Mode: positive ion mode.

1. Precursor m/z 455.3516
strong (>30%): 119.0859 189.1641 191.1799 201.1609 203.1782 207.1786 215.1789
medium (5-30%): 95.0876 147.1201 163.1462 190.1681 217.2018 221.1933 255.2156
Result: Ion formula C30H47O3+; adduct and structure open. Some main peaks are unassigned, so the spectrum may be mixed. tR 7.0 min.

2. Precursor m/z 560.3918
strong (>30%): 560.3892 [C31H55NNaO6+ precursor]
medium (5-30%): 177.0902 181.1237 [C11H17O2+] 236.1293 [C13H18NO3+] 334.1224 336.1403 [C15H23NNaO6+] 388.2384 446.2522 [C23H37NNaO6+] 448.2666 [C23H39NNaO6+] 449.2635 558.3892
weak (<5%): 182.1259 199.0937 [C8H16NaO4+] 276.1354
Result: C31H55NNaO6+; most likely C31H55NO6 as [M+Na]+. No structure assigned. This scan alone may not settle the call. tR 8.3 min.

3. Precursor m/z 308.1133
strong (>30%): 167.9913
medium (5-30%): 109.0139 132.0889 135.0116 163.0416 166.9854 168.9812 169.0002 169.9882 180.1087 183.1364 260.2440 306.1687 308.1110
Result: Reads as metal adduct ion. tR 7.4 min.

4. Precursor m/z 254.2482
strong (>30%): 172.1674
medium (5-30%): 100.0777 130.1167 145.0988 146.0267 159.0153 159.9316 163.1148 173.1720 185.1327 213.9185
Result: Ion formula C16H32NO+; adduct and structure open. This scan alone may not settle the call. Some main peaks are unassigned, so the spectrum may be mixed. tR 6.5 min.

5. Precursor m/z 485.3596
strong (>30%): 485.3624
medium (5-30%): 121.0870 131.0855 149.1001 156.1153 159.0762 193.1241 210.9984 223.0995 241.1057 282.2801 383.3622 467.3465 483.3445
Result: Ion formula C29H50NaO4+; adduct and structure open. This ion alone may not settle the call. tR 8.2 min.

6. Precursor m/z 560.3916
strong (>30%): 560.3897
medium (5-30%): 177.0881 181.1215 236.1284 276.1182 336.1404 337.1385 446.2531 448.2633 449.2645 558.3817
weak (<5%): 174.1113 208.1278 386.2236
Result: Best ion formula, uncertain: C31H55NNaO6+. This scan alone may not settle the call. tR 8.3 min.

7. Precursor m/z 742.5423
strong (>30%): 290.2483 [C19H32NO+] 601.5150 602.5242 [C35H73NO4P+]
medium (5-30%): 195.0011 272.2596 [C16H34NO2+] 275.2381 [C19H31O+] 291.2465 292.2639 [C19H34NO+] 306.2769 308.2592 [C19H34NO2+] 337.2722 [C21H37O3+] 562.4860 [C35H64NO4+] 563.4847 599.4955
Result: Likely the lipid PE 36:3 (C41H76NO8P, [M+H]+). This scan alone may not settle the call. tR 8.2 min.

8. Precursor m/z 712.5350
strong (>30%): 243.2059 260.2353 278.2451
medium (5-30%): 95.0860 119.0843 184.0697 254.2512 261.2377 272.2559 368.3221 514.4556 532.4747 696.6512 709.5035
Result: Best ion formula, uncertain: C40H74NO9+. tR 7.7 min.

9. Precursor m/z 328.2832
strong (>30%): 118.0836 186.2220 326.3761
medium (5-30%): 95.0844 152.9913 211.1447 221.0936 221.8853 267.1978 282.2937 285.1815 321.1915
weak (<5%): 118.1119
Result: Ion formula C19H38NO3+; adduct and structure open. This scan alone may not settle the call. Some main peaks are unassigned, so the spectrum may be mixed. tR 6.9 min.

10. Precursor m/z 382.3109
strong (>30%): 300.2341 [C20H30NO+ (C6H10 lost)] 382.3120 [C26H40NO+ precursor]
medium (5-30%): 95.0846 [C7H11+] 109.0808 111.1176 [C8H15+] 112.1212 117.0672 133.1008 [C10H13+] 144.0763 157.0989 185.1456 265.1914 301.2362 339.2911 [C24H37N+•]
Result: Best ion formula, uncertain: C26H40NO+. tR 7.6 min.

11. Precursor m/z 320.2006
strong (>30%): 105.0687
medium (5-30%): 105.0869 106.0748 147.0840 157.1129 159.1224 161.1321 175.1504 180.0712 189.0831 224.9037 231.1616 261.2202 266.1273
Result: Ion formula C22H26NO+; adduct and structure open. This scan alone may not settle the call. tR 6.8 min.

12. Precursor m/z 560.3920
strong (>30%): 560.3920 [C31H55NNaO6+ precursor]
medium (5-30%): 177.0871 193.1223 [C12H17O2+] 236.1266 237.1334 [C10H21O6+] 337.1514 [C15H24NNaO6+•] 448.2659 [C23H39NNaO6+] 449.2738 [C23H40NNaO6+•]
weak (<5%): 181.1222 [C11H17O2+] 197.0924 [C12H14NaO+] 208.1316 [C10H19NNaO2+] 276.1191 [C13H19NNaO4+] 450.2667 500.3730
Result: C31H55NNaO6+; most likely C31H55NO6 as [M+Na]+. No structure assigned. This scan alone may not settle the call. tR 8.3 min.

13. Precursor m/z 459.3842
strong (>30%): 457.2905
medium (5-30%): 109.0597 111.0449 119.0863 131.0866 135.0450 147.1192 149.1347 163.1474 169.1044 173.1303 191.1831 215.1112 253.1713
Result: Ion formula C30H51O3+; adduct and structure open. This scan alone may not settle the call. Some main peaks are unassigned, so the spectrum may be mixed. tR 7.1 min.

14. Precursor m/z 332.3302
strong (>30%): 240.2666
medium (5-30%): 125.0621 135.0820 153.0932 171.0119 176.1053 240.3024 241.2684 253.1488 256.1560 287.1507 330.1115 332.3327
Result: Ion formula C23H42N+; adduct and structure open. tR 6.6 min.

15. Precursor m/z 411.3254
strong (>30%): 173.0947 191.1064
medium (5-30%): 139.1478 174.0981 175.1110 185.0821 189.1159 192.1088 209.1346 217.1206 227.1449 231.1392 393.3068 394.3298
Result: Ion formula C28H43O2+; adduct and structure open. tR 7.8 min.

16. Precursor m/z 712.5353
strong (>30%): 260.2357 [C18H30N+]
medium (5-30%): 114.1274 [C7H16N+] 184.0724 [C9H12O4+•] 231.2067 243.2069 261.2430 [C15H33O3+] 272.2576 [C16H34NO2+] 278.2439 368.3244 514.4601 [C34H60NO2+] 515.4625 [C38H59+] 516.4745 532.4635 [C38H60O+•] 709.4865
Result: Best ion formula, uncertain: C40H74NO9+. Likely class: Sphingolipids. tR 7.7 min.

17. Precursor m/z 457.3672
strong (>30%): 109.1003 [C8H13+] 135.1141 147.1188 163.1479 [C12H19+] 189.1629 [C14H21+] 191.1777 203.1780 [C15H23+] 411.3641 [C29H47O+ (CH2O2 lost)]
medium (5-30%): 95.0865 [C7H11+] 149.1307 161.1407 179.1423 [C12H19O+] 217.1974 231.2123 [C17H27+]
Result: [M+H]+ of C30H48O3; probably Oleanolic acid, CC1(C)CCC2(C(=O)O)CCC3(C)C(=CCC4C5(C)CCC(O)C(C)(C)C5CCC43C)C2C1 or a near isomer. Likely class: Prenol lipids. This scan alone may not settle the call. tR 7.3 min.
Candidates for C30H48O3 [M+H]+, with the chance of each: Oleanolic acid, CC1(C)CCC2(C(=O)O)CCC3(C)C(=CCC4C5(C)CCC(O)C(C)(C)C5CCC43C)C2C1: 32%; Ursolic acid, CC1CCC2(C(=O)O)CCC3(C)C(=CCC4C5(C)CCC(O)C(C)(C)C5CCC43C)C2C1C: 15%; Betulinic Acid, C=C(C)C1CCC2(C(=O)O)CCC3(C)C(CCC4C5(C)CCC(O)C(C)(C)C5CCC43C)C12: 11%; CC1CCC2(OC=O)CCC3(C)C(=CCC4C5(C)CCC(O)C(C)(C)C5CCC43C)C2C1C: 7%; CC1CCC2(C(=O)O)CCC3(C)C(=CCC4C5(C)CC(O)CC(C)(C)C5CCC43C)C2C1C: 4%; none of these: 31%

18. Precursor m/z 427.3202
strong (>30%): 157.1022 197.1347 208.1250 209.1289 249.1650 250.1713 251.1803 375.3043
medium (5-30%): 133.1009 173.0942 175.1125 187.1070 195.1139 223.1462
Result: Best ion formula, uncertain: C28H43O3+. Some main peaks are unassigned, so the spectrum may be mixed. tR 8.0 min.

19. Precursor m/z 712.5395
strong (>30%): 575.5032 [C37H67O4+]
medium (5-30%): 123.1141 239.2353 [C16H31O+] 252.2755 272.2537 282.2775 [C18H36NO+] 300.3006 306.2804 [C20H36NO+] 337.2754 [C21H37O3+] 538.4830 [C33H64NO4+] 576.5013 [C36H66NO4+] 677.4666 709.4678 710.4649
Result: Best ion formula, uncertain: C40H74NO9+. This scan alone may not settle the call. tR 7.8 min.

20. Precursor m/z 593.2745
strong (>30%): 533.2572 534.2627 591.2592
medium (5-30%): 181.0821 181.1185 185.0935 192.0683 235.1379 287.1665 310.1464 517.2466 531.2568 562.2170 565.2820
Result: Neutral losses: CO to 565.2820, C2H4O2 to 533.2572. No formula scored well. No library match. tR 7.8 min.

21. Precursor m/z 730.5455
strong (>30%): 260.2353
medium (5-30%): 117.0636 184.0718 [C9H12O4+•] 231.2168 243.2082 244.2090 248.2341 261.2355 272.2604 [C16H34NO2+] 278.2438 368.3239 516.4626 [C30H62NO5+] 532.4656 [C38H60O+•] 587.5213 [C35H71O6+]
Result: Best ion formula, uncertain: C40H76NO10+. This ion alone may not settle the call. tR 7.7 min.

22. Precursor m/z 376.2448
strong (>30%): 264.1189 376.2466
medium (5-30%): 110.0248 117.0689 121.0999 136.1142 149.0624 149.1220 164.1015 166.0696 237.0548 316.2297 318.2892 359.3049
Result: Best ion formula, uncertain: C20H35NNaO4+. This scan alone may not settle the call. tR 6.9 min.

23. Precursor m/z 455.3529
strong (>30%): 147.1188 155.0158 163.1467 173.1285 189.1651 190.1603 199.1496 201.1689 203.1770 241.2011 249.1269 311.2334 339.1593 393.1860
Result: Ion formula C30H47O3+; adduct and structure open. This scan alone may not settle the call. Some main peaks are unassigned, so the spectrum may be mixed. tR 6.6 min.

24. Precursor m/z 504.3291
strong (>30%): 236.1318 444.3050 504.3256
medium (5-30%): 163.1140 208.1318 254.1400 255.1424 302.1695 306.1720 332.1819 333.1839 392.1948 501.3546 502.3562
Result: Ion formula C27H47NNaO6+; adduct and structure open. This scan alone may not settle the call. tR 7.6 min.

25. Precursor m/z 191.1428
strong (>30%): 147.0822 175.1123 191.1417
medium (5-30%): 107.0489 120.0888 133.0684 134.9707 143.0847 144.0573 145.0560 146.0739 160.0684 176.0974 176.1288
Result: C13H19O+; most likely C13H18O as [M+H]+. No structure assigned. tR 6.8 min.

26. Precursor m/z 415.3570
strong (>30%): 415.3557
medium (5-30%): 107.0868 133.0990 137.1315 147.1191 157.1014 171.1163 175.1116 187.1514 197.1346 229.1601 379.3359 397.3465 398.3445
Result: Ion formula C28H47O2+; adduct and structure open. tR 8.4 min.

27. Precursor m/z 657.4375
strong (>30%): 267.1212 [C14H19O5+] 323.1847 [C18H27O5+]
medium (5-30%): 149.0577 159.0793 163.1133 219.1770 259.1690 [C17H23O2+] 268.1223 324.1862 379.2514 415.1734 [C23H27O7+] 433.1897 471.2350 [C27H35O7+] 527.2988 [C31H43O7+]
Result: [M+H]+ of C39H60O8; best candidate, uncertain: CC(C)(C)c1cc(CCC(=O)OCC(CO)(CO)COC(=O)CCc2cc(C(C)(C)C)c(O)c(C(C)(C)C)c2)cc(C(C)(C)C)c1O. Likely class: Benzene and substituted derivatives. tR 7.5 min.
Candidates for C39H60O8 [M+H]+, with the chance of each: CC(C)(C)c1cc(CCC(=O)OCC(CO)(CO)COC(=O)CCc2cc(C(C)(C)C)c(O)c(C(C)(C)C)c2)cc(C(C)(C)C)c1O: 63%; CC(C)(C)c1cc(CCC(=O)OCC(C)(COC(=O)CCc2cc(C(C)(C)C)c(O)c(C(C)(C)C)c2)C(O)O)cc(C(C)(C)C)c1O: 7%; none of these: 30%

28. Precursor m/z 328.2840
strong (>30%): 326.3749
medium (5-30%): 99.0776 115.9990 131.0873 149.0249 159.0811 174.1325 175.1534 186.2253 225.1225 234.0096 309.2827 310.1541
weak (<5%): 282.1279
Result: Best ion formula, uncertain: C19H38NO3+. Some main peaks are unassigned, so the spectrum may be mixed. tR 6.9 min.

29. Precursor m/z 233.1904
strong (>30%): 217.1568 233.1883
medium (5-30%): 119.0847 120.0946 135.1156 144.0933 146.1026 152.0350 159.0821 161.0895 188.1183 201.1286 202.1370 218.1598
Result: Ion formula C16H25O+; adduct and structure open. This scan alone may not settle the call. tR 6.6 min.

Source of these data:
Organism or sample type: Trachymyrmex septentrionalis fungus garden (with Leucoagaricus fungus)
Acquired on: maXis
Study design: Fungus gardens of the ant Trachymyrmex septentrionalis were collected from colonies at several sites and extracted with dichloromethane-methanol. The study is a survey of fungus garden chemistry by LC-MS/MS, with solvent blanks and standard mixes as controls.
Sample metadata: method: UPLC C18 reversed phase, maXis Q-TOF, ESI positive; material: fungus garden; setting: North Carolina (colony collection site); health: healthy; latitude and longitude as deposited: 34.58 N, 78.45 W; extract: dichloromethane-methanol 2:1
Project: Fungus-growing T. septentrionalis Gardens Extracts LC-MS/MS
